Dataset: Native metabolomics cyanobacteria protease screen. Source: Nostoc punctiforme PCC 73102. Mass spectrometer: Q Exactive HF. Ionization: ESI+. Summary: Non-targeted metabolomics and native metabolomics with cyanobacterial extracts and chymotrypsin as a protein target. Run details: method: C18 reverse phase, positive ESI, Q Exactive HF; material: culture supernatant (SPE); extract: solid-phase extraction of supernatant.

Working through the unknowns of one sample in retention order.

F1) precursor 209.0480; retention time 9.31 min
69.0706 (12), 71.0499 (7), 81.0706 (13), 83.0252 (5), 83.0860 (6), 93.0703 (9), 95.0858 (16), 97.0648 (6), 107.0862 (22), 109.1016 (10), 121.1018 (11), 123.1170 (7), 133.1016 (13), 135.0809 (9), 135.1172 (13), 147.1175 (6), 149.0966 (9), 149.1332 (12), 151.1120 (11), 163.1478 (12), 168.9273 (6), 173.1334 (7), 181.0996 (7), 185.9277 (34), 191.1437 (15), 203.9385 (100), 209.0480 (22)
Reads as inorganic or metal-containing ion. A better scan would help confirm this.

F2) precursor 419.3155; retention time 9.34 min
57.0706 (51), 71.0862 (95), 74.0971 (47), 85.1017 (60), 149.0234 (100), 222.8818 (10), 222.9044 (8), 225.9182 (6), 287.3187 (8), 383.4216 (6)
Small ions: 149.0234 C8H5O3+, 85.1017 C6H13+.

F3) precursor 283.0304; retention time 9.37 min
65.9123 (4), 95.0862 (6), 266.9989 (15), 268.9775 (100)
Reads as inorganic or metal-containing ion.

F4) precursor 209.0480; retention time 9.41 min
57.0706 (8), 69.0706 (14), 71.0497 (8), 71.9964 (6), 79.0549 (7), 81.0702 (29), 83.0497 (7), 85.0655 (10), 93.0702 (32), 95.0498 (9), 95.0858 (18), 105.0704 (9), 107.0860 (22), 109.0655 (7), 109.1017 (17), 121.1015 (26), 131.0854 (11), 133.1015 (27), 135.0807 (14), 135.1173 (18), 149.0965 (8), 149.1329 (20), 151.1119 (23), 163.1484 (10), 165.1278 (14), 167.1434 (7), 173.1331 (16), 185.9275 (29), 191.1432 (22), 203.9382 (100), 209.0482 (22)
Reads as inorganic or metal-containing ion. A better scan would help confirm this.

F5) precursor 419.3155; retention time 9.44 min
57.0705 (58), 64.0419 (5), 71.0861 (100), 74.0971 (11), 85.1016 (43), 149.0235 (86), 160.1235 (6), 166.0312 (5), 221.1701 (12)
Small ions: 85.1016 C6H13+, 71.0861 C5H11+.

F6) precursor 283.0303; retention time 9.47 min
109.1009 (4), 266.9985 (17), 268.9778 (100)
Reads as inorganic or metal-containing ion. A better scan would help confirm this.

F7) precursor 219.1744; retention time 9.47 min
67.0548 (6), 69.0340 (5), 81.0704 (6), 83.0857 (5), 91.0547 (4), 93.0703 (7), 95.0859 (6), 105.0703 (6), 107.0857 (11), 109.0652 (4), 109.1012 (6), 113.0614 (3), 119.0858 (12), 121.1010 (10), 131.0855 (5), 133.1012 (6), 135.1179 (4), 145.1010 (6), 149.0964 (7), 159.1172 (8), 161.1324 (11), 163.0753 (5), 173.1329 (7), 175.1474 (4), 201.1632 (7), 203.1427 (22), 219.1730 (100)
Mass differences fit H2O to 201.1632, C2H6O to 173.1329. Small ions: 173.1329 C13H17+, 159.1172 C12H15+, 149.0964 C10H13O+, 133.1012 C10H13+, 131.0855 C10H11+, 119.0858 C9H11+, 109.1012 C8H13+, 109.0652 C7H9O+, 107.0857 C8H11+, 105.0703 C8H9+, 95.0859 C7H11+, 93.0703 C7H9+, 91.0547 C7H7+, 83.0857 C6H11+, 81.0704 C6H9+, 69.0340 C4H5O+, 67.0548 C5H7+.

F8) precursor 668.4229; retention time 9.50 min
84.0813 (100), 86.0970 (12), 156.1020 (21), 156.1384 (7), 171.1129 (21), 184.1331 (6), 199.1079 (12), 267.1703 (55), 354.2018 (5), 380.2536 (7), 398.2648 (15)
Candidate ion formulas, none certain: C33H58N5O9+ (91% of fragment height). Small ions: 171.1129 C8H15N2O2+, 156.1384 C9H18NO+, 156.1020 C8H14NO2+, 86.0970 C5H12N+, 84.0813 C5H10N+.

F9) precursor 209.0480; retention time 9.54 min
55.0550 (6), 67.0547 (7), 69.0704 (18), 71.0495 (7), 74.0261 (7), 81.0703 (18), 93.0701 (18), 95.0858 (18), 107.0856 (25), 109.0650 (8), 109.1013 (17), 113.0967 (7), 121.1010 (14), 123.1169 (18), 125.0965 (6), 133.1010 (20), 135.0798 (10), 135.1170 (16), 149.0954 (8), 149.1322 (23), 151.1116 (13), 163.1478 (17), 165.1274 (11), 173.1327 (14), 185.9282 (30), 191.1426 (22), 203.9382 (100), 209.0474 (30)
Reads as inorganic or metal-containing ion. A better scan would help confirm this.

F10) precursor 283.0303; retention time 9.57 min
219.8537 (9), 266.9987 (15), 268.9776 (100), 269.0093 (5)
Reads as inorganic or metal-containing ion.

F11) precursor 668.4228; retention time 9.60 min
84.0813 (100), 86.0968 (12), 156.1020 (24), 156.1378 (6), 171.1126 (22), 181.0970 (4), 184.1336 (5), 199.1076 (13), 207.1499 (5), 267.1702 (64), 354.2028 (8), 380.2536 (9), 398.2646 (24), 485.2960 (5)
Small ions: 156.1020 C8H14NO2+, 86.0968 C5H12N+, 84.0813 C5H10N+.

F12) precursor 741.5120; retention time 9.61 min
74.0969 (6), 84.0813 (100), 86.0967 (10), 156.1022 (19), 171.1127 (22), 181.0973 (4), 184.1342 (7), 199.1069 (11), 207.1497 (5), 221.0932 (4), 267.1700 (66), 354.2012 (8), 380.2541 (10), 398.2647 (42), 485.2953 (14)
Small ions: 156.1022 C8H14NO2+, 86.0967 C5H12N+, 84.0813 C5H10N+, 74.0969 C4H12N+.

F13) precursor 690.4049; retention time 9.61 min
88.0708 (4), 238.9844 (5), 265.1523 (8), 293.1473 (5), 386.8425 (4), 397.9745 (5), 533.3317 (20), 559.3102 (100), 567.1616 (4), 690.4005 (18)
Unassigned.

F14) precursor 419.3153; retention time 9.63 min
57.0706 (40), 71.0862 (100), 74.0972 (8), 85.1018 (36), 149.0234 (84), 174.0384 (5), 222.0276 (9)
Small ions: 149.0234 C8H5O3+, 85.1018 C6H13+.

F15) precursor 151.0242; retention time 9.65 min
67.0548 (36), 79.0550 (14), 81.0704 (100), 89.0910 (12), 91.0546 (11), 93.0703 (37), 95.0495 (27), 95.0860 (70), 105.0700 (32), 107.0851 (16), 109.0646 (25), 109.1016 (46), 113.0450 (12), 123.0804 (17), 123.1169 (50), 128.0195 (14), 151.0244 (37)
Unassigned.

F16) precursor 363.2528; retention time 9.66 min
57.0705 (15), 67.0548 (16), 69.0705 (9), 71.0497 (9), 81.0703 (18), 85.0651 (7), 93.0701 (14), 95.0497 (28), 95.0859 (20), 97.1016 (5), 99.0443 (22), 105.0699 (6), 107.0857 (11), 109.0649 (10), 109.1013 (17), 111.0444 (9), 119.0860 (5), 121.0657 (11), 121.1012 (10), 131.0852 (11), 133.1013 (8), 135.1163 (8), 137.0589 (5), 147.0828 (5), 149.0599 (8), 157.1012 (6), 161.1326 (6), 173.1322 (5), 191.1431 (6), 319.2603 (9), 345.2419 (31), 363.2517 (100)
Composition C22H35O4+; not identified further.
Possible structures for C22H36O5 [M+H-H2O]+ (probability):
  Limaprost, CCCCC(C)CC(O)C=CC1C(O)CC(=O)C1CCCCC=CC(=O)O, p=0.17
  none of these, p=0.83
Fragment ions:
  363.2517: precursor
  191.1431: C13H19O+
  173.1322: C13H17+
  161.1326: C12H17+
  157.1012: C12H13+
  149.0599: C9H9O2+
  135.1163: C10H15+
  133.1013: C10H13+
  131.0852: C10H11+
  121.1012: C9H13+
  121.0657: C8H9O+
  119.0860: C9H11+
  111.0444: C6H7O2+
  109.1013: C8H13+
  109.0649: C7H9O+
  107.0857: C8H11+
  105.0699: C8H9+
  99.0443: C5H7O2+
  97.1016: C7H13+
  95.0859: C7H11+
  95.0497: C6H7O+
  93.0701: C7H9+
  85.0651: C5H9O+
  81.0703: C6H9+
  71.0497: C4H7O+
  69.0705: C5H9+
  67.0548: C5H7+
  57.0705: C4H9+
